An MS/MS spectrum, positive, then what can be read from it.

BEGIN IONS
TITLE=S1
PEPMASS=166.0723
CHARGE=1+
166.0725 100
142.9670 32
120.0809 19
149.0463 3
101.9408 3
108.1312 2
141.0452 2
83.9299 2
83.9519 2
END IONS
Ion formula probably C6H8N5O+. It comes off at 4.1 min.

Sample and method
Sample origin: Caenorhabditis elegans
MS platform: Q Exactive HF
Sample: material: worm body (endo-metabolome); method: MS2 acquisition: top5; genotype: wild type (N2)
Dataset: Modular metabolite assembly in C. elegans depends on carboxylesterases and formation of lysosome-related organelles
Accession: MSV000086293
